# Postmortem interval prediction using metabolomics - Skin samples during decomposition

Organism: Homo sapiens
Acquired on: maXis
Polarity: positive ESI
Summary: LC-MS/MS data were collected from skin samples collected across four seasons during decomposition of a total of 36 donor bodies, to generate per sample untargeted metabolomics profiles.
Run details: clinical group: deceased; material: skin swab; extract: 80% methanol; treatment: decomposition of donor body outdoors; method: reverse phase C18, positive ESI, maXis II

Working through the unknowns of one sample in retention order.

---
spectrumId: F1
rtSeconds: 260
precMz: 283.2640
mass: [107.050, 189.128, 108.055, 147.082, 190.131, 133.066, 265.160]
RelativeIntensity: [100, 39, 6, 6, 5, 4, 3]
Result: Best ion formula, uncertain: C18H35O2+. This scan alone may not settle the call.

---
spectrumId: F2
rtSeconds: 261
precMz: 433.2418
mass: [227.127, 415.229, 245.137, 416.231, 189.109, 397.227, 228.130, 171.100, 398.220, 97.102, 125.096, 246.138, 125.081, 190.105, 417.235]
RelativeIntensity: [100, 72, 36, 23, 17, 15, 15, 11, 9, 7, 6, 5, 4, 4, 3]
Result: Best ion formula, uncertain: C21H37O9+.
Peak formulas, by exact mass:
- 415.229 C21H35O8+
- 245.137 C12H21O5+
- 227.127 C12H19O4+
- 125.096 C8H13O+
- 97.102 C7H13+

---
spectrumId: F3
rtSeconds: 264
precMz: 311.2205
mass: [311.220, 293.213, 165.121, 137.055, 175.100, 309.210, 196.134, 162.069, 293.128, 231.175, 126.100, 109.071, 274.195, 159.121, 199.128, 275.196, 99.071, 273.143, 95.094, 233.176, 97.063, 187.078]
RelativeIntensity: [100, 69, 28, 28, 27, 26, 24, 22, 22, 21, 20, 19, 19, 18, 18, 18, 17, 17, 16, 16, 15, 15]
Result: Best ion formula, uncertain: C18H31O4+. This scan alone may not settle the call. Some main peaks are unassigned, so the spectrum may be mixed.

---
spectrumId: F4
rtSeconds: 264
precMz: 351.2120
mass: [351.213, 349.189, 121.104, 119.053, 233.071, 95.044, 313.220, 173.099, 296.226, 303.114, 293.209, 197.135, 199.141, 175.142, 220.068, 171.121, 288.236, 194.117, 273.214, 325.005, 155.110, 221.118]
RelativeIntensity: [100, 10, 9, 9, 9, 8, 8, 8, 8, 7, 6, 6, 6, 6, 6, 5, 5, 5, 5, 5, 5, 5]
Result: Best ion formula, uncertain: C20H31O5+. This scan alone may not settle the call.

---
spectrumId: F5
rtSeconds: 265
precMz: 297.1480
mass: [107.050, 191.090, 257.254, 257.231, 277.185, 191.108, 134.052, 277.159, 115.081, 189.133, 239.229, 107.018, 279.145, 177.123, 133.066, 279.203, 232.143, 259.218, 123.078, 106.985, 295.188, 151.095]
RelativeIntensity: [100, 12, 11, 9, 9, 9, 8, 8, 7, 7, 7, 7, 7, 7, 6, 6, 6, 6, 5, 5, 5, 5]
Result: Likely formula C19H20O3 ([M+H]+, ion C19H21O3+). (p = 0.83).
Peak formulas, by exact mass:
- 191.108 C12H15O2+
- 133.066 C9H9O+
- 107.050 C7H7O+
Candidates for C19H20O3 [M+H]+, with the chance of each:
- Platyphyllenone, O=C(C=CCCc1ccc(O)cc1)CCc1ccc(O)cc1 0.31
- something else 0.69

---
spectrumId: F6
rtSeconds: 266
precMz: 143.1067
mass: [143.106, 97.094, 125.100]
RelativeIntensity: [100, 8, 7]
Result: Ion formula C8H15O2+; adduct and structure open. This scan alone may not settle the call.

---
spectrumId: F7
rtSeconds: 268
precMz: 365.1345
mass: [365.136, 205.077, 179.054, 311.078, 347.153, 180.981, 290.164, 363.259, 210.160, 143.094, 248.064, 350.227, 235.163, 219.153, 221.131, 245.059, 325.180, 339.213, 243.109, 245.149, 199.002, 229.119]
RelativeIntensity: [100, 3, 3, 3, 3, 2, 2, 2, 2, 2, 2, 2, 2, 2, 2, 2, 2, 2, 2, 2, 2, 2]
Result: Ion formula C20H22NaO5+; adduct and structure open. This ion alone may not settle the call.

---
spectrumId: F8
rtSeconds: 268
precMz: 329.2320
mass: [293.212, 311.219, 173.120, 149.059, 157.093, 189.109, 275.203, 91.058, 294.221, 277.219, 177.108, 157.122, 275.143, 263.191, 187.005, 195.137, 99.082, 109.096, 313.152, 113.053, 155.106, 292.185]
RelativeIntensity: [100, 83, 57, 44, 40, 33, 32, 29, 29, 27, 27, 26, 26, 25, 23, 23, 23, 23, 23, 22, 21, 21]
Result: Best ion formula, uncertain: C18H33O5+. Some main peaks are unassigned, so the spectrum may be mixed.

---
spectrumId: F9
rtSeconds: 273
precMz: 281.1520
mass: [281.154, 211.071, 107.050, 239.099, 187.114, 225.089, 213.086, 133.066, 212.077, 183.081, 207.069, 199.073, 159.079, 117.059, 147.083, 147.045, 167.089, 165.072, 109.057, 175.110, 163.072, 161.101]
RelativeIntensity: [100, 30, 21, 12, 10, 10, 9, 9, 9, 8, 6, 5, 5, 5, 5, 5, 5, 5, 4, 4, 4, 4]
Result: Best ion formula, uncertain: C19H21O2+. This scan alone may not settle the call.

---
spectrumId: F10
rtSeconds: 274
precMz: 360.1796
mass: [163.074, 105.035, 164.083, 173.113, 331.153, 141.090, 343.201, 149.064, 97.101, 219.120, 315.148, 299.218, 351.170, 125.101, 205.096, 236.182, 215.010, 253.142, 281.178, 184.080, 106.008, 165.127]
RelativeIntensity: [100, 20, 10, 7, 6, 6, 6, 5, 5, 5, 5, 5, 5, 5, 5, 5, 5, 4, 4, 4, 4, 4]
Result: Best ion formula, uncertain: C20H26NO5+. (p = 0.57).
Peak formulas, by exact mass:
- 331.153 C19H23O5+
- 253.142 C14H21O4+
- 165.127 C11H17O+
- 163.074 C10H11O2+
- 141.090 C8H13O2+
- 105.035 C7H5O+
- 97.101 C7H13+

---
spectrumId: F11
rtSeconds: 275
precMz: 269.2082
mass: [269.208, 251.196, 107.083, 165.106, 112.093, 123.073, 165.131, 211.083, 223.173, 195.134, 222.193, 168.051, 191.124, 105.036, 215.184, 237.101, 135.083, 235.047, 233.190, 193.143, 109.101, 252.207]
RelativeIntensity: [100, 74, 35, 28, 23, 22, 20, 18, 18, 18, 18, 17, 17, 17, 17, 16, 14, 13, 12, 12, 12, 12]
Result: Best ion formula, uncertain: C16H29O3+. This scan alone may not settle the call. Some main peaks are unassigned, so the spectrum may be mixed.

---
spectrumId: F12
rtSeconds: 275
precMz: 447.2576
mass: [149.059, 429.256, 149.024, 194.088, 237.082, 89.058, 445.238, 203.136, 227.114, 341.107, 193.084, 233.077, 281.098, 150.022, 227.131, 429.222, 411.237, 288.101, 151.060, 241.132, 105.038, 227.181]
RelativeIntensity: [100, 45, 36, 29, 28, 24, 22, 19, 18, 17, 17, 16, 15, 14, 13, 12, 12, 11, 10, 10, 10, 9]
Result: Ion formula C22H39O9+; adduct and structure open. This scan alone may not settle the call. Some main peaks are unassigned, so the spectrum may be mixed.

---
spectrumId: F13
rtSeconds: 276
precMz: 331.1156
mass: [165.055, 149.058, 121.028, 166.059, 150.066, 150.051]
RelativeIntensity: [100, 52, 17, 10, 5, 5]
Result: Likely formula C18H18O6 ([M+H]+, ion C18H19O6+). This scan alone may not settle the call. (p = 0.71).
Peak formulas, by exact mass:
- 165.055 C9H9O3+
- 121.028 C7H5O2+

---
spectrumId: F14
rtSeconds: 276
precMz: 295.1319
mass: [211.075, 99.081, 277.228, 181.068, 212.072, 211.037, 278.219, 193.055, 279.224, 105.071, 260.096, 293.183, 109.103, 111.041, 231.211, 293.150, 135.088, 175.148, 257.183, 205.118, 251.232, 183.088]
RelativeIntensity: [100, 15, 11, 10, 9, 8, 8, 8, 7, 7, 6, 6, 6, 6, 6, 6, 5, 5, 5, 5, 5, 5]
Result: Small ions: 109.103 C8H13+. Formula candidates: C11H23N2O5S+ 0.08.

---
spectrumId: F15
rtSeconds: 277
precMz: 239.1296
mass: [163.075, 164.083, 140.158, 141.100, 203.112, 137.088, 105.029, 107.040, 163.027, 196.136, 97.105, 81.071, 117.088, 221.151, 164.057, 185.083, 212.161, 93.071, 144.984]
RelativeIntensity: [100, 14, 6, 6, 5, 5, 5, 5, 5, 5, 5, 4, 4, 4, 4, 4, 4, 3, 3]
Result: Likely formula C13H18O4 ([M+H]+, ion C13H19O4+). This scan alone may not settle the call. (p = 0.92).
Peak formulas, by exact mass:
- 185.083 C9H13O4+
- 163.075 C10H11O2+
- 81.071 C6H9+
Candidates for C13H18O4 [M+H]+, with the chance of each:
- 1-(2-hydroxypropoxy)propan-2-yl benzoate, CC(O)COCC(C)OC(=O)c1ccccc1 0.30
- 3-(3-hydroxypropoxy)propyl benzoate, O=C(OCCCOCCCO)c1ccccc1 0.11
- 2-(2-hydroxypropoxy)propyl benzoate, CC(O)COC(C)COC(=O)c1ccccc1 0.05
- 1-(1-hydroxypropan-2-yloxy)propan-2-yl benzoate, CC(CO)OCC(C)OC(=O)c1ccccc1 0.05
- 2-(1-hydroxypropan-2-yloxy)propyl benzoate, CC(CO)OC(C)COC(=O)c1ccccc1 0.03
- something else 0.46

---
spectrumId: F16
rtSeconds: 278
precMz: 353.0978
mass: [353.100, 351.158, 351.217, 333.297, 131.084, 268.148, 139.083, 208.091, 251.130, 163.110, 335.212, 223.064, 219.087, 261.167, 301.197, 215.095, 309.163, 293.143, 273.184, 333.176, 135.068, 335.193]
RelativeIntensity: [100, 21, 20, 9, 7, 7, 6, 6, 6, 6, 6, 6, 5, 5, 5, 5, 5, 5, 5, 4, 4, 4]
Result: Best ion formula, uncertain: C18H18NaO6+. This ion alone may not settle the call.

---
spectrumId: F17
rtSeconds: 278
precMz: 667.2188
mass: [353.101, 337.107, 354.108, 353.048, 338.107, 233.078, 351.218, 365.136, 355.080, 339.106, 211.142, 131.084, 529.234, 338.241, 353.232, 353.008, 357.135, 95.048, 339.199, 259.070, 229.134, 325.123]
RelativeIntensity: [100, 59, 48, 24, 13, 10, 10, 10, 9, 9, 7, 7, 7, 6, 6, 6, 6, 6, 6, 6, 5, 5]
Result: Formula candidates: C29H40NaO16+ 0.14.

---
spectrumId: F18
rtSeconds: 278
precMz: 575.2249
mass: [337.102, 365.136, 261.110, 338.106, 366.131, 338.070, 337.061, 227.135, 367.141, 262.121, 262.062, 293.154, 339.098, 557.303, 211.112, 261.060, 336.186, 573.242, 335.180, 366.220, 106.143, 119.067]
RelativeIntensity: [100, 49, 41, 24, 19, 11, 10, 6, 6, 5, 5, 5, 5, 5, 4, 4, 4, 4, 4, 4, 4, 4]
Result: Likely formula C31H36O9 ([M+Na]+, ion C31H36NaO9+). This scan alone may not settle the call. (p = 0.72).
Peak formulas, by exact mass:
- 339.098 C21H16NaO3+
- 337.102 C18H18NaO5+
- 211.112 C15H15O+

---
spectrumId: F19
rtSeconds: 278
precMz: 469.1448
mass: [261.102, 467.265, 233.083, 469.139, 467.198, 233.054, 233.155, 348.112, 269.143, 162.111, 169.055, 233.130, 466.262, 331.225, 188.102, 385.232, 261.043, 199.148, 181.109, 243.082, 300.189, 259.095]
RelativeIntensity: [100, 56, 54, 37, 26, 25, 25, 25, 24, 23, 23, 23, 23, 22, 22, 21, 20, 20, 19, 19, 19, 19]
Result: Best ion formula, uncertain: C23H26NaO9+. This ion alone may not settle the call. Some main peaks are unassigned, so the spectrum may be mixed.

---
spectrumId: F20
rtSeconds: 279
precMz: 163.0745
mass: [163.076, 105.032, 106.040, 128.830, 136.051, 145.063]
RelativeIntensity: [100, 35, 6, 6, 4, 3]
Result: Ion formula C10H11O2+; adduct and structure open. This scan alone may not settle the call. (p = 0.94).
Peak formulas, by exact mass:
- 163.076 precursor
- 105.032 C7H5O+

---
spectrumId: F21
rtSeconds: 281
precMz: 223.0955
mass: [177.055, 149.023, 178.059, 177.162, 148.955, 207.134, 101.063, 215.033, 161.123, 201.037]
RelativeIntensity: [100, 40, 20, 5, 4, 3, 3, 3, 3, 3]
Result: [M+H]+ of C12H14O4, probably Diethyl phthalate, CCOC(=O)c1ccccc1C(=O)OCC. This scan alone may not settle the call. (p = 0.75).
Peak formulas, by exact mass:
- 177.055 C10H9O3+
- 149.023 C8H5O3+
Candidates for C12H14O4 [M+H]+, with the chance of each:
- Diethyl phthalate, CCOC(=O)c1ccccc1C(=O)OCC 0.75
- 3,3-diethoxy-2-benzofuran-1-one, CCOC1(OCC)OC(=O)c2ccccc21 0.06
- something else 0.19

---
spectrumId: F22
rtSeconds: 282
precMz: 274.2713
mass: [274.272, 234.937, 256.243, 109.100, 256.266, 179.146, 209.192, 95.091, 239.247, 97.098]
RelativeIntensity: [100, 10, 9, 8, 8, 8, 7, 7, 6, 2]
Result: Best ion formula, uncertain: C16H36NO2+. This scan alone may not settle the call.
